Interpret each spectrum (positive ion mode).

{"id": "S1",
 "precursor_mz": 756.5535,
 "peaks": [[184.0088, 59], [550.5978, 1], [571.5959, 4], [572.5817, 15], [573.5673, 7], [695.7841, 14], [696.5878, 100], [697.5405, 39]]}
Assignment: Ion formula probably C42H79NO8P+. A better scan would help confirm this. Some main peaks are unassigned, so the spectrum may be mixed. tR 53.7 min.

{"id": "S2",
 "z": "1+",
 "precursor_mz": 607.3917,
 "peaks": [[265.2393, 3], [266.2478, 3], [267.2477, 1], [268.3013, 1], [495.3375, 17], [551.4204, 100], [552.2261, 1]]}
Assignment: Ion formula probably C38H56O4P+. A better scan would help confirm this. Some main peaks are unassigned, so the spectrum may be mixed. tR 54.1 min.

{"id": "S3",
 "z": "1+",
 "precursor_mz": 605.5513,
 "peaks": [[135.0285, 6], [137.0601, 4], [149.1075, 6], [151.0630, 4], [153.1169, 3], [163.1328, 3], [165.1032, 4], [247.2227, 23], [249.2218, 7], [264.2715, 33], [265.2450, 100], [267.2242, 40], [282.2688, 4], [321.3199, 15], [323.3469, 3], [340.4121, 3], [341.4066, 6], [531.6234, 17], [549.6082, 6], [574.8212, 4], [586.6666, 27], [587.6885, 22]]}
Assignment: Ion formula probably C39H73O4+. Some main peaks are unassigned, so the spectrum may be mixed. tR 54.2 min.

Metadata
Organism or sample type: Homo sapiens
Instrument: LTQ Orbitrap Velos
Preparation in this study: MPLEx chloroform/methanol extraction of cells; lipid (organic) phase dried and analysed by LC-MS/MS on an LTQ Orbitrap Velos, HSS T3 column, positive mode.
Time: 48 h
Method: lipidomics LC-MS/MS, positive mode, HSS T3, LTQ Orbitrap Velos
Material: primary lung fibroblasts
Treatment: icMERS-CoV infection
Data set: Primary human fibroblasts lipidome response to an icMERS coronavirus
